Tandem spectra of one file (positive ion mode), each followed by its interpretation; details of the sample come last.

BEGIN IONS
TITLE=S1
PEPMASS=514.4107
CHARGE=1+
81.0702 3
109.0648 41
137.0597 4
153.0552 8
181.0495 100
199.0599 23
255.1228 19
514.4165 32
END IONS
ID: By mass alone: 153.0552 C8H9O3+, 109.0648 C7H9O+. Observed at 6.2 min.

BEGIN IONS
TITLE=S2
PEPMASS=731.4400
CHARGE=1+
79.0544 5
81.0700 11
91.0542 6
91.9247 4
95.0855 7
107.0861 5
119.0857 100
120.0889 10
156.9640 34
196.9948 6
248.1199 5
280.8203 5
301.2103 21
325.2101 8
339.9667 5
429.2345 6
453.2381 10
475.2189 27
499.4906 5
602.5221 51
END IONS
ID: By mass alone: 119.0857 C9H11+, 107.0861 C8H11+, 95.0855 C7H11+, 91.0542 C7H7+, 81.0700 C6H9+. Observed at 6.2 min.

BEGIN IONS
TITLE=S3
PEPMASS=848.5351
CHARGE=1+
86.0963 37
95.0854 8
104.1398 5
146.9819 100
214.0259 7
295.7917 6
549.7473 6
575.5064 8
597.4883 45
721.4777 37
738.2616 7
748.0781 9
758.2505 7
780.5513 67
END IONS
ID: By mass alone: 95.0854 C7H11+, 86.0963 C5H12N+. Often a marker: 86.0963 (leucine or isoleucine immonium); isomers are possible. Observed at 6.2 min.

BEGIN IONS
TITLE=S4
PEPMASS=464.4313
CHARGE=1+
85.1012 18 C6H13+
89.0597 100
97.1012 4 C7H13+
107.0702 4
133.0860 41
151.0963 5 C6H15O4+
177.1125 9
195.1228 33 C8H19O5+
447.3477 3
447.4037 33 C26H55O5+ (loss of NH3)
END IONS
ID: Tentatively 2-[2-[2-(2-octadecoxyethoxy)ethoxy]ethoxy]ethanol, CCCCCCCCCCCCCCCCCCOCCOCCOCCOCCO or a related isomer (C26H54O5, [M+NH4]+). Class: Organooxygen compounds. Observed at 6.2 min.
Possible structures for C26H54O5 [M+NH4]+ (probability): 69% 2-[2-[2-(2-octadecoxyethoxy)ethoxy]ethoxy]ethanol, CCCCCCCCCCCCCCCCCCOCCOCCOCCOCCO; 31% not listed

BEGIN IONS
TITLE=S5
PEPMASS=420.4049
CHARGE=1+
85.1014 13 C6H13+
89.0598 100
107.0702 4
133.0860 30
151.0965 72 C6H15O4+
403.3781 11 C24H51O4+ (loss of NH3)
END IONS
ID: Tentatively 2-[2-(2-octadecoxyethoxy)ethoxy]ethanol, CCCCCCCCCCCCCCCCCCOCCOCCOCCO or a related isomer (C24H50O4, [M+NH4]+). Class: Organooxygen compounds. Observed at 6.2 min.
Possible structures for C24H50O4 [M+NH4]+ (probability): 66% 2-[2-(2-octadecoxyethoxy)ethoxy]ethanol, CCCCCCCCCCCCCCCCCCOCCOCCOCCO; 3% CC(C)CCCCCCCCCCCCCCCOCCOCCOCCO (in silico); 31% not listed

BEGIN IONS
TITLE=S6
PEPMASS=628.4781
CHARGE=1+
115.0387 4
125.0234 10 C6H5O3+
149.0600 65 C9H9O2+
177.0547 17 C10H9O3+
179.0341 4 C9H7O4+
193.0495 13 C10H9O4+
195.0650 11 C10H11O4+
211.0598 3
221.0444 36 C11H9O5+
239.0551 100 C11H11O6+
295.1169 33 C15H19O6+
313.1284 16 C15H21O7+
369.1873 3
447.3430 3
END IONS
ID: Tentative composition C35H66NO8+. Observed at 6.3 min.

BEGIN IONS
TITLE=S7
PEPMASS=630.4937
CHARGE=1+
123.0806 12 C8H11O+
141.0542 12 C7H9O3+
151.0753 28 C9H11O2+
167.0698 12 C9H11O3+
169.0495 47 C8H9O4+
169.0863 17 C9H13O3+
179.0707 9 C10H11O3+
195.0652 44 C10H11O4+
197.0810 32 C10H13O4+
213.0768 4
223.0600 35 C11H11O5+
241.0456 3
241.0707 100 C11H13O6+
259.0811 6 C11H15O7+
297.1330 30 C15H21O6+
315.1435 6 C15H23O7+
447.3436 6
END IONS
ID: Likely formula C35H64O8 ([M+NH4]+, ion C35H68NO8+). Observed at 6.4 min.

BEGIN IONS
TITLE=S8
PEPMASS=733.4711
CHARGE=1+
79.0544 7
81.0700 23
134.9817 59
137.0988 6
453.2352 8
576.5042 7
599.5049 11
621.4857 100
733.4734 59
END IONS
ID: By mass alone: 81.0700 C6H9+, 79.0544 C6H7+. Observed at 6.4 min.

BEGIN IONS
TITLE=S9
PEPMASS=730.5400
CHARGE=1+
81.0699 19 C6H9+
83.0860 4
93.0702 5 C7H9+
95.0855 24 C7H11+
97.0647 4 C6H9O+
97.1013 6 C7H13+
109.1012 8 C8H13+
121.1013 5 C9H13+
169.0271 4
193.0863 6 C11H13O3+
195.1015 53 C11H15O3+
221.0814 22 C12H13O4+
239.0919 46 C12H15O5+
257.1022 50
281.1021 6
354.8820 4
369.2293 8
407.7673 3
519.3962 4
575.5052 8 C37H67O4+
601.5181 100 C39H69O4+
618.3980 6
END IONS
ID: Tentative composition C40H77NO8P+. A better scan would help confirm this. Observed at 6.4 min.

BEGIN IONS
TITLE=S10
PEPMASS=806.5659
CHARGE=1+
76.8949 4
81.0699 10 C6H9+
86.0965 36 C5H12N+
95.0857 7 C7H11+
109.1013 6 C8H13+
146.9818 100 C2H5NaO4P+
152.0205 4
220.2672 4
243.1203 4 C10H20NaO5+
252.9595 4
345.2106 4
400.9658 4
452.6986 4
502.3346 6
601.5195 17
623.5041 47
747.4927 42 C41H73NaO8P+ (loss of C3H9N)
806.5660 40 precursor
END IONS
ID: Tentative composition C44H82NNaO8P+. Class: Glycerophospholipids. Observed at 6.4 min.

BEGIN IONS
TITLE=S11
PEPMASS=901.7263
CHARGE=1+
79.0544 3 C6H7+
81.0701 13 C6H9+
89.0216 2
93.0698 3 C7H9+
95.0856 13 C7H11+
106.9436 2
107.0857 3 C8H11+
109.1013 8 C8H13+
118.9884 2
123.1171 3 C9H15+
141.1692 2
206.0938 2
301.9826 2
328.7079 2
505.8244 3
599.5063 9 C39H67O4+
621.4822 22 C39H66NaO4+
901.7260 100 precursor
END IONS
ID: Tentative composition C57H98NaO6+. Observed at 6.5 min.

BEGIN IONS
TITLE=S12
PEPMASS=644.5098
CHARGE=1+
121.0649 3
123.0806 5 C8H11O+
139.0754 12 C8H11O2+
149.0599 5 C9H9O2+
167.0705 12 C9H11O3+
169.0860 4 C9H13O3+
177.0541 3
185.0808 9 C9H13O4+
195.0654 11 C10H11O4+
213.0759 100 C10H13O5+
231.0862 5 C10H15O6+
END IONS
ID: Likely formula C36H66O8 ([M+NH4]+, ion C36H70NO8+). Observed at 6.5 min.

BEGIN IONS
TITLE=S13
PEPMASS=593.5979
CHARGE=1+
309.3257 32 C20H41N2+
310.3097 100 C20H40NO+
327.3372 27 C20H43N2O+
593.5963 9 precursor
END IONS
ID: Likely CCCCCCCCCCCCCCCCCC(=O)NCCNC(=O)CCCCCCCCCCCCCCCCC or a close isomer (C38H76N2O2, [M+H]+). Class: Fatty Acyls. Observed at 6.6 min.
Possible structures for C38H76N2O2 [M+H]+ (probability): 75% CCCCCCCCCCCCCCCCCC(=O)NCCNC(=O)CCCCCCCCCCCCCCCCC; 25% not listed

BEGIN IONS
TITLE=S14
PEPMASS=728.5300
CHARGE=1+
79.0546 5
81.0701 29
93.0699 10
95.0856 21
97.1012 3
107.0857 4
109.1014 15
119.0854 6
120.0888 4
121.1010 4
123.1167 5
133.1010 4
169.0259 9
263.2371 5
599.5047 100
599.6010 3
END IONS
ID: Ranked ion formulas (unconfirmed): C40H74NO10+ 0.70. If C40H74NO10+: main product ions: 599.5047 C39H67O4+, 263.2371 C18H31O+, 123.1167 C9H15+, 121.1010 C9H13+, 119.0854 C9H11+, 109.1014 C8H13+, 107.0857 C8H11+, 95.0856 C7H11+, 93.0699 C7H9+, 81.0701 C6H9+, 79.0546 C6H7+. Observed at 6.6 min.

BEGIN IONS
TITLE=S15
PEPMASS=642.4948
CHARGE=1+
121.0651 8 C8H9O+
137.0596 9 C8H9O2+
149.0598 7 C9H9O2+
165.0547 19 C9H9O3+
183.0654 9 C9H11O4+
193.0497 22 C10H9O4+
211.0602 100 C10H11O5+
229.0705 10 C10H13O6+
END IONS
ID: Tentatively 4,6-bis(tridecoxycarbonyl)cyclohexane-1,3-dicarboxylic acid, CCCCCCCCCCCCCOC(=O)C1CC(C(=O)OCCCCCCCCCCCCC)C(C(=O)O)CC1C(=O)O or a related isomer (C36H64O8, [M+NH4]+). Class: Carboxylic acids and derivatives. Observed at 6.6 min.

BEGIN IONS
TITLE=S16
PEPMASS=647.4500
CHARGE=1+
79.0591 2
123.9446 3
165.0553 3 C9H9O3+
165.8112 2
193.0505 3 C10H9O4+
211.0602 15 C10H11O5+
438.6888 3
452.8595 3
474.2934 3 C26H43NaO6+•
475.3042 10 C26H44NaO6+
479.2357 3
535.3186 11
587.4294 12 C34H60NaO6+ (loss of C2H4O2)
647.4492 100 precursor
END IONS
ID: Likely formula C36H64O8 ([M+Na]+, ion C36H64NaO8+). Class: Carboxylic acids and derivatives. Observed at 6.6 min.

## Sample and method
Sample origin: Zea mays
Instrument: Q-Exactive
Preparation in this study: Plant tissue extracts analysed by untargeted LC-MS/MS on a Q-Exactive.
Run details: material: root; time: time point T4; treatment: uninoculated control
Data set: Corn Time Laps II
Repository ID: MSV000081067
